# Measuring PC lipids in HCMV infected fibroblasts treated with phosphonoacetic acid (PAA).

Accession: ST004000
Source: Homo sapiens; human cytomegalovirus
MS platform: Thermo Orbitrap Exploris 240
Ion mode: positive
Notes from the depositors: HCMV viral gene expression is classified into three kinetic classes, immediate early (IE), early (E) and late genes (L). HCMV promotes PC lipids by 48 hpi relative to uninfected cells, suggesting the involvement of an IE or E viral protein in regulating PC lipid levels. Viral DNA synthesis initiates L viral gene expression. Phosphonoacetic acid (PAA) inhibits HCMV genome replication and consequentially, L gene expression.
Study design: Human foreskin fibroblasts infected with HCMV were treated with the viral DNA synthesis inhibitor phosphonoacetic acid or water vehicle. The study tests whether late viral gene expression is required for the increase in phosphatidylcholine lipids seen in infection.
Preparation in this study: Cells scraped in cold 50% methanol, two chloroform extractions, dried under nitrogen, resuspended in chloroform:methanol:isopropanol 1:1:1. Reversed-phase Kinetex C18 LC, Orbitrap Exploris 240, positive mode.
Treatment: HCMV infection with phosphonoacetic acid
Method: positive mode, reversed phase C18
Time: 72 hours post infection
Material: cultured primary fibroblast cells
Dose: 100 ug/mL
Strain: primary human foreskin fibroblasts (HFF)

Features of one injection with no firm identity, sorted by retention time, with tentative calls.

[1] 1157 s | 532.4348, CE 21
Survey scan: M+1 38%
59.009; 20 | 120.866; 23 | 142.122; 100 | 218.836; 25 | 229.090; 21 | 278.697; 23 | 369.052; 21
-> Tentative formulas, best first: C33H58NO4+ (26% of fragment height).

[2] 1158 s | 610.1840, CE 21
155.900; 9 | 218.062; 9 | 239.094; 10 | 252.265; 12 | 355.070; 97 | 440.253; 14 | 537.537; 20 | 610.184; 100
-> Reads as siloxane background ion. This scan alone may not settle the call. Confidence 0.93.

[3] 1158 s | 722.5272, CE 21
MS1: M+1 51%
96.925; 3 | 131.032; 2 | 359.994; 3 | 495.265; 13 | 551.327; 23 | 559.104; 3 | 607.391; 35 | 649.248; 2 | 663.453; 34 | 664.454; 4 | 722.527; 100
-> Tentative formulas, best first: C45H73NO4P+ (67% of fragment height). Precursor loses C3H9N to 663.453.

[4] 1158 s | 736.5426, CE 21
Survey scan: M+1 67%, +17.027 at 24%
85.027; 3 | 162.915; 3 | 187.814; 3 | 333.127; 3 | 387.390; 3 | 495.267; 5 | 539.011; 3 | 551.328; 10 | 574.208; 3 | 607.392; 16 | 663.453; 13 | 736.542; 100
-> Tentative composition C51H71NNaO+. This scan alone may not settle the call. Confidence 0.72.
Peak assignments: 333.127: C25H17O+; 495.267: C35H36NaO+; 551.328: C39H44NaO+; 607.392: C43H52NaO+; 663.453: C47H60NaO+; 736.542: C51H71NNaO+ (precursor)

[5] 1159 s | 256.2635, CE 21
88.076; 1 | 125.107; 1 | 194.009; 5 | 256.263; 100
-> Ion formula C16H34NO+; adduct and structure open. May be an in-source fragment. The spectrum may be mixed.

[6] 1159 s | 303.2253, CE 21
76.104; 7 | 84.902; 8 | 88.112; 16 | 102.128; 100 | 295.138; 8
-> Not annotated.

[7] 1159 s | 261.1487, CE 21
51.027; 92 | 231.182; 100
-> Ion formula C16H21O3+; adduct and structure open. This scan alone may not settle the call.

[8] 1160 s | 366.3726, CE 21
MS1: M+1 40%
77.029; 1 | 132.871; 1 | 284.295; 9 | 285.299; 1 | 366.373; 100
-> Tentative composition C24H48NO+. Confidence 0.81.
Peak assignments: 284.295: C18H38NO+; 366.373: C24H48NO+ (precursor)
Candidates for C24H47NO [M+H]+, with the chance of each: N-cyclohexyloctadecanamide, CCCCCCCCCCCCCCCCCC(=O)NC1CCCCC1 (0.26); not listed (0.74)

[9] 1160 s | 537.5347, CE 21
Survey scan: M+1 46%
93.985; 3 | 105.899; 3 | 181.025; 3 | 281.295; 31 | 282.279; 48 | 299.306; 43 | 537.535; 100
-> [M+H]+ of C34H68N2O2; probably N-[2-(hexadecanoylamino)ethyl]hexadecanamide, CCCCCCCCCCCCCCCC(=O)NCCNC(=O)CCCCCCCCCCCCCCC or a near isomer. Class: Fatty Acyls. Confidence 0.72.
Peak assignments: 281.295: C18H37N2+; 282.279: C18H36NO+; 299.306: C18H39N2O+; 537.535: C34H69N2O2+ (precursor)
Candidates for C34H68N2O2 [M+H]+, with the chance of each: N-[2-(hexadecanoylamino)ethyl]hexadecanamide, CCCCCCCCCCCCCCCC(=O)NCCNC(=O)CCCCCCCCCCCCCCC (0.72); 2-hexyl-N-[2-(2-hexyldecanoylamino)ethyl]decanamide, CCCCCCCCC(CCCCCC)C(=O)NCCNC(=O)C(CCCCCC)CCCCCCCC (0.04); not listed (0.24)

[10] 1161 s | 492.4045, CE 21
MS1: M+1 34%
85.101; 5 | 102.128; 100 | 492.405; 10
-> Tentative composition C30H54NO4+. This scan alone may not settle the call. Confidence 0.80.
Peak assignments: 85.101: C6H13+; 492.405: C30H54NO4+ (precursor)

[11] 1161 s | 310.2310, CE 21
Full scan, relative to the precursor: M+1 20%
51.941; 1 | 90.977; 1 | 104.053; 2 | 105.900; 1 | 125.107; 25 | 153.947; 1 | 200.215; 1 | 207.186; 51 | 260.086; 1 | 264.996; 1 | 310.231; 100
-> Tentative composition C17H32N3S+. Confidence 0.56.
Peak assignments: 104.053: C4H10NS+; 125.107: C7H13N2+; 207.186: C13H23N2+; 310.231: C17H32N3S+ (precursor)
Candidates for C17H31N3S [M+H]+, with the chance of each: N,N'-dicyclohexylthiomorpholine-4-carboximidamide, C1CCC(N=C(NC2CCCCC2)N2CCSCC2)CC1 (0.46); not listed (0.54)

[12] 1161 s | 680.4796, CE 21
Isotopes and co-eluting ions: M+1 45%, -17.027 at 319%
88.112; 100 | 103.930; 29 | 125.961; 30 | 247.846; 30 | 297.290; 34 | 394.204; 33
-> Ion formula C42H67NO4P+; adduct and structure open. Another ion of the same compound would help confirm this.

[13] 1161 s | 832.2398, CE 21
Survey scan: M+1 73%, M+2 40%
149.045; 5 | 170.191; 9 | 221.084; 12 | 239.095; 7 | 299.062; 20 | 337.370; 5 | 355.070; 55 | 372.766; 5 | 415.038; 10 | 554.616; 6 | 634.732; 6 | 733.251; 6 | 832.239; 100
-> Reads as siloxane background ion. Confidence 0.95.

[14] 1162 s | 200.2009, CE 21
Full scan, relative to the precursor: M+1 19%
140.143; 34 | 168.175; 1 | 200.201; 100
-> Ion C12H26NO+, likely [M+H]+ of C12H25NO; structure open. Confidence 0.88.
Peak assignments: 140.143: C9H18N+; 200.201: C12H26NO+ (precursor)

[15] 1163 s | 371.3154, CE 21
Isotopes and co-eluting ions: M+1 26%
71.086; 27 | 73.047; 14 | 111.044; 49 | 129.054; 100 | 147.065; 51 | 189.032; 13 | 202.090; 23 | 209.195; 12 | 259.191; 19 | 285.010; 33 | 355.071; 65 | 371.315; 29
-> [M+H]+ of C22H42O4; best candidate, uncertain: Di(2-ethylhexyl) adipate, CCCCC(CC)COC(=O)CCCCC(=O)OCC(CC)CCCC. Class: Fatty Acyls. Confidence 0.68.
Peak assignments: 71.086: C5H11+; 111.044: C6H7O2+; 129.054: C6H9O3+; 147.065: C6H11O4+; 371.315: C22H43O4+ (precursor)
Candidates for C22H42O4 [M+H]+, with the chance of each: Di(2-ethylhexyl) adipate, CCCCC(CC)COC(=O)CCCCC(=O)OCC(CC)CCCC (0.68); Dioctyl adipate, CCCCCCCCOC(=O)CCCCC(=O)OCCCCCCCC (0.07); not listed (0.25)

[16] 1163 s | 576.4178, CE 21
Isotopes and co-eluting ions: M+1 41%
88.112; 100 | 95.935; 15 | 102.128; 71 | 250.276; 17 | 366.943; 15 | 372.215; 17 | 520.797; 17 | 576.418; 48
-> Tentative formulas, best first: C34H59NO4P+ (48% of fragment height).

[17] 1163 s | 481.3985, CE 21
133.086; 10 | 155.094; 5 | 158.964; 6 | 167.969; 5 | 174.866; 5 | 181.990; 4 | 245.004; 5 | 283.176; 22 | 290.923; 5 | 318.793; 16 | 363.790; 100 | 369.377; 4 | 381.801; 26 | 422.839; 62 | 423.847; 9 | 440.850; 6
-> Tentative composition C28H53N2O4+. Another ion of the same compound would help confirm this. Much of the strong signal is not assigned to this ion. The spectrum may be mixed.

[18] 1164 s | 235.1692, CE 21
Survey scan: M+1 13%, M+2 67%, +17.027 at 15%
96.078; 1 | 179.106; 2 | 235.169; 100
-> Ion C15H23O2+, likely [M+H]+ of C15H22O2; structure open. This scan alone may not settle the call. Confidence 0.73.
Peak assignments: 179.106: C11H15O2+; 235.169: C15H23O2+ (precursor)
Candidates for C15H22O2 [M+H]+, with the chance of each: 3,5-Ditert-butyl-4-hydroxybenzaldehyde, CC(C)(C)c1cc(C=O)cc(C(C)(C)C)c1O (0.37); 3,5-Di-tert-butylsalicylaldehyde, CC(C)(C)c1cc(C=O)c(O)c(C(C)(C)C)c1 (0.12); not listed (0.51)

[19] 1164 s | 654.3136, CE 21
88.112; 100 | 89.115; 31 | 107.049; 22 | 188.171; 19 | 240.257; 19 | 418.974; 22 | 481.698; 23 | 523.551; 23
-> No confident match or formula. The spectrum may be mixed.
